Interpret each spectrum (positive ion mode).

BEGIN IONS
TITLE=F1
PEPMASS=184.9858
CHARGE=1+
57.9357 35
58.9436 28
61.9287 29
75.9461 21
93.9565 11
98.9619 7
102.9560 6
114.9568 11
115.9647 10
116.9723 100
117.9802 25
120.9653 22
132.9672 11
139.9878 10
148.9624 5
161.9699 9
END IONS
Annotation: Likely inorganic or metal-containing ion. Estimated probability 0.80. Retention 11.3 min. CE 60.

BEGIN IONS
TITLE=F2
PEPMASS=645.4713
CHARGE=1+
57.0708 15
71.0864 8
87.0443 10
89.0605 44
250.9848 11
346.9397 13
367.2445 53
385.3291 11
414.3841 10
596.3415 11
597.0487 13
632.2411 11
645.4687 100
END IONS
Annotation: By mass alone: 89.0605 C4H9O2+, 87.0443 C4H7O2+. Commonly read as 89.0605 (polyethylene glycol unit), though other structures fit. Retention 11.2 min. CE 60.

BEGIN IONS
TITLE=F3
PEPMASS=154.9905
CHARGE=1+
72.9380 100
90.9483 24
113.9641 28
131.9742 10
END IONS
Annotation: Likely inorganic or metal-containing ion. Estimated probability 0.80. Retention 10.5 min. CE 60.

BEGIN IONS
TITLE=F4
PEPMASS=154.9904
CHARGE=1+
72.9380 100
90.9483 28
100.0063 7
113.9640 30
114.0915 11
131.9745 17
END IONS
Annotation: Likely inorganic or metal-containing ion. Estimated probability 0.80. Retention 10.7 min. CE 60.

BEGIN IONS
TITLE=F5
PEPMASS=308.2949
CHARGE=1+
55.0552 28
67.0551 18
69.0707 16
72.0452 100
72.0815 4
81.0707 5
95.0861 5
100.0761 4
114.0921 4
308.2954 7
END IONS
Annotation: Fragment formulas: 72.0452 C3H6NO+, 67.0551 C5H7+, 55.0552 C4H7+. Tentatively the lipid FA 18:2 amide of dimethylamine (C20H37NO, [M+H]+). Estimated probability 0.64. Retention 11.2 min. CE 60.

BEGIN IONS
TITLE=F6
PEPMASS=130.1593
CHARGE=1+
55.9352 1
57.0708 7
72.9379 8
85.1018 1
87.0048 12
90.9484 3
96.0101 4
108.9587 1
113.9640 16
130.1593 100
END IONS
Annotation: Ion formula C8H20N+; adduct and structure open. A better scan would help confirm this. Retention 11.2 min. CE 60.

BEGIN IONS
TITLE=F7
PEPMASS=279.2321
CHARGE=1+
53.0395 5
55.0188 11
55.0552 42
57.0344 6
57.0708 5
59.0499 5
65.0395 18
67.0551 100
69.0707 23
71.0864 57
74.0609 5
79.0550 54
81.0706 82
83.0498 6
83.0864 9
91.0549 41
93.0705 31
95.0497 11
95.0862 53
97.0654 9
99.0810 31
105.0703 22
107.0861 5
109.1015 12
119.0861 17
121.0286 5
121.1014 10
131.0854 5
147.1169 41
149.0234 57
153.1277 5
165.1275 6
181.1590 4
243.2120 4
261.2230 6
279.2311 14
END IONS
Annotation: Assigned ions: 81.0706 C6H9+, 71.0864 C5H11+, 67.0551 C5H7+. Tentatively the lipid FA 18:2;O (C18H32O3, [M+H-H2O]+). Estimated probability 0.53. Retention 10.2 min. CE 60.

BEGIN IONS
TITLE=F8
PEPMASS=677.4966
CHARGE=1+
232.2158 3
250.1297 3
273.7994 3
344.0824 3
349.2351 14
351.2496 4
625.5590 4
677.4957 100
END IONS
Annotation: Not annotated. Retention 11.3 min. CE 60.

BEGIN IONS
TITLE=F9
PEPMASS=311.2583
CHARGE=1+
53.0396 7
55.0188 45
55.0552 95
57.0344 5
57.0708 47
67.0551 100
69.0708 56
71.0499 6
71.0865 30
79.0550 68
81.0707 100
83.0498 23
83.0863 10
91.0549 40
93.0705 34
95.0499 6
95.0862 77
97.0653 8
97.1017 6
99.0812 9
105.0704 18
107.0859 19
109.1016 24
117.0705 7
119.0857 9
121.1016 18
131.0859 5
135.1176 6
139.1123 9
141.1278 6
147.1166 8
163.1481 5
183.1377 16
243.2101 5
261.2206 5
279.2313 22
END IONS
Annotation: Assigned ions: 95.0862 C7H11+, 81.0707 C6H9+, 79.0550 C6H7+, 69.0708 C5H9+, 67.0551 C5H7+, 55.0552 C4H7+. Tentatively the lipid FA 18:2;O methyl ester (C19H34O3, [M+H]+). Estimated probability 0.53. Retention 10.4 min. CE 60.

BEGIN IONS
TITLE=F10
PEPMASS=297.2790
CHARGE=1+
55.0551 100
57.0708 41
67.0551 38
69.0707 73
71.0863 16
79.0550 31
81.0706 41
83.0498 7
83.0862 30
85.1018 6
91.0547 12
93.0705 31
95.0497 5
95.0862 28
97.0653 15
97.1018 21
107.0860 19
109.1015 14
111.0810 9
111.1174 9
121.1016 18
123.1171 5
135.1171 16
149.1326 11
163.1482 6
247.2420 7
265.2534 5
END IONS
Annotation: Assigned ions: 81.0706 C6H9+, 79.0550 C6H7+, 69.0707 C5H9+, 67.0551 C5H7+, 57.0708 C4H9+, 55.0551 C4H7+. Tentatively the lipid FA 18:1 methyl ester (C19H36O2, [M+H]+). Estimated probability 0.64. Retention 10.6 min. CE 60.

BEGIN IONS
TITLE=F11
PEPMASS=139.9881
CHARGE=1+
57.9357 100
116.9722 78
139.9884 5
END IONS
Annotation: Likely inorganic or metal-containing ion. Estimated probability 0.65. Retention 10.9 min. CE 60.

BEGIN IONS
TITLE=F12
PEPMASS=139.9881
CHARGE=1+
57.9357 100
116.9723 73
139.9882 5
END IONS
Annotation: Likely inorganic or metal-containing ion. Estimated probability 0.80. Retention 11.1 min. CE 60.

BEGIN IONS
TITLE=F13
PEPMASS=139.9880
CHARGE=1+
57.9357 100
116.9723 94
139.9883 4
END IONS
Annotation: Likely inorganic or metal-containing ion. Estimated probability 0.80. Retention 10.7 min. CE 60.

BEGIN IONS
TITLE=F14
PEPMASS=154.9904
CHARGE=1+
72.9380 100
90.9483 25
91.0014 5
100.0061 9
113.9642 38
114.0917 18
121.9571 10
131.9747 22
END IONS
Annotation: Likely inorganic or metal-containing ion. Estimated probability 0.80. Retention 11.0 min. CE 60.

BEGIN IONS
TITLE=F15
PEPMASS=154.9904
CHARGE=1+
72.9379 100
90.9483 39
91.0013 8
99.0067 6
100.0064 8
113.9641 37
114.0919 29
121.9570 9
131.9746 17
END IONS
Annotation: Likely inorganic or metal-containing ion. Estimated probability 0.80. Retention 11.3 min. CE 60.

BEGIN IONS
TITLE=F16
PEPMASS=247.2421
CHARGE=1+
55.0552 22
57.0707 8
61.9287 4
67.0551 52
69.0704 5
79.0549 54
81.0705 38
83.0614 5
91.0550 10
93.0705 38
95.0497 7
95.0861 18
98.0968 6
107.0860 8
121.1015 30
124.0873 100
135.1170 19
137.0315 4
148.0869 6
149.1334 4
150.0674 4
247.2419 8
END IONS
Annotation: Ion formula C18H31+; adduct and structure open. A better scan would help confirm this. Estimated probability 0.97. The spectrum may be mixed. Retention 10.5 min. CE 60.
Structure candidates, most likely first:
  octadeca-3,6,9,12-tetraene, CCC=CCC=CCC=CCC=CCCCCC as [M+H]+ (17%)
  octadeca-7,9,12-trien-6-ol, CCCCCC=CCC=CC=CC(O)CCCCC as [M+H-H2O]+ (6%)
  something else (77%)

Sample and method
Sample origin: Rattus norvegicus
Instrument: Thermo Q Exactive Orbitrap
Preparation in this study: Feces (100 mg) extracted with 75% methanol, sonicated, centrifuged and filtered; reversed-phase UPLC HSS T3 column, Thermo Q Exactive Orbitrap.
Material: feces
Treatment: normal saline (CCl4 model control)
Time: 2 weeks
Health: CCl4-induced liver fibrosis
Sample metadata: sample source: normal saline
Title: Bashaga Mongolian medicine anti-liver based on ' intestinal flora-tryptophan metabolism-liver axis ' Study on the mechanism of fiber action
